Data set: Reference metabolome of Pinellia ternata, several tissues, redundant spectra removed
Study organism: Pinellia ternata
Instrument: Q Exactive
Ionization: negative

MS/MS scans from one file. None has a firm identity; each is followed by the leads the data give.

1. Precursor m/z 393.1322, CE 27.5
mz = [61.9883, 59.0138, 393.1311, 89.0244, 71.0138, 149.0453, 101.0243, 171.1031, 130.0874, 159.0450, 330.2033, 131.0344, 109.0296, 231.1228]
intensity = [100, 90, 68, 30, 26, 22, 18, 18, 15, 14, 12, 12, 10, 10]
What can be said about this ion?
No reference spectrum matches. Formula: undetermined. Fragments with one fitting formula: 171.1031 C9H15O3-, 130.0874 C6H12NO2-, 109.0296 C6H5O2-, 101.0243 C4H5O3-, 89.0244 C3H5O3-, 71.0138 C3H3O2-, 59.0138 C2H3O2-. Commonly read as 89.0244 (lactate), though other structures fit.

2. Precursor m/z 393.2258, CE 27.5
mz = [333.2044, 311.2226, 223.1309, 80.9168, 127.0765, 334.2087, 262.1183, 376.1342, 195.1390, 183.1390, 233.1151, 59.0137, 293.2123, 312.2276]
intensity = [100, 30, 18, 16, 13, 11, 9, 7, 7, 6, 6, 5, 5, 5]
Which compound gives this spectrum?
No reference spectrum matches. Formula: undetermined. Precursor loses C2H4O2 to 333.2044. Fragments with one fitting formula: 127.0765 C7H11O2-.

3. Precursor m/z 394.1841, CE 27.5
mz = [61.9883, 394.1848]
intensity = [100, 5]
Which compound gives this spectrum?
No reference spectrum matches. Formula candidates: C16H32N3O4S2- (78% of fragment height).

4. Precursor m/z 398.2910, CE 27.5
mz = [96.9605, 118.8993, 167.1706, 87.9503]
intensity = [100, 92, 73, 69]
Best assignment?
Ion formula probably C22H40NO5-. Much of the strong signal is not assigned to this ion.

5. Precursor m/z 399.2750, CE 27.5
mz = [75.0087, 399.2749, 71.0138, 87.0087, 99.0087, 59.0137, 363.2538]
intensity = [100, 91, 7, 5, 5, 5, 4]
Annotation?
A weak lead: FA 22:2;O4, C22H40O6, [M-H]-. (p = 0.64).
Assigned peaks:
- 59.0137 C2H3O2-
- 71.0138 C3H3O2-
- 75.0087 C2H3O3-
- 87.0087 C3H3O3-
- 99.0087 C4H3O3-
- 363.2538 C22H35O4-
- 399.2749 C22H39O6- (precursor)

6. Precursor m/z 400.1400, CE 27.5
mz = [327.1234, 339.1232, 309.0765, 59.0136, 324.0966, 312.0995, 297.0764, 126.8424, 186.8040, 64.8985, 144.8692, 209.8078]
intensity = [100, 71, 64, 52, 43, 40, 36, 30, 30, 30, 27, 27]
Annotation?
Ion formula probably C21H22NO7-. (p = 0.79).
Assigned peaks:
- 59.0136 C2H3O2-
- 297.0764 C17H13O5-
- 309.0765 C18H13O5-
- 327.1234 C19H19O5-
- 339.1232 C20H19O5-

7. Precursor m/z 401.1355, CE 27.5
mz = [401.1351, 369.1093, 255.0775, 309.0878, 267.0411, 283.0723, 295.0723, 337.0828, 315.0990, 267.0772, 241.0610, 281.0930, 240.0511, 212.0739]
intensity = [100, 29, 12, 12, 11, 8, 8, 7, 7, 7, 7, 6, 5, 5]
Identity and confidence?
Ion C20H21N2O7-, likely [M-H]- of C20H22N2O7; structure open. (p = 0.87).
Assigned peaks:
- 240.0511 C10H10NO6-
- 255.0775 C14H11N2O3-
- 267.0772 C15H11N2O3-
- 281.0930 C16H13N2O3-
- 283.0723 C15H11N2O4-
- 295.0723 C16H11N2O4-
- 309.0878 C17H13N2O4-
- 315.0990 C16H15N2O5-
- 337.0828 C18H13N2O5-
- 369.1093 C19H17N2O6-
- 401.1351 C20H21N2O7- (precursor)

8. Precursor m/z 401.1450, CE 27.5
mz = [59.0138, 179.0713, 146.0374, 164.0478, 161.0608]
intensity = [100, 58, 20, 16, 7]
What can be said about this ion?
Tentatively coniferin, COc1cc(C=CCO)ccc1OC1OC(CO)C(O)C(O)C1O or a related isomer (C16H22O8, [M+CH3COO]-). Class: Organooxygen compounds. (p = 0.65).
Structure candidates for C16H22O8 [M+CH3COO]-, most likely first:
- coniferin, COc1cc(C=CCO)ccc1OC1OC(CO)C(O)C(O)C1O, p=65%
- COc1ccc(C=CCO)cc1OC1OC(CO)C(O)C(O)C1O, p=3%
- other, p=32%
Assigned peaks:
- 59.0138 C2H3O2-
- 146.0374 C9H6O2-•
- 161.0608 C10H9O2-
- 164.0478 C9H8O3-•
- 179.0713 C10H11O3-
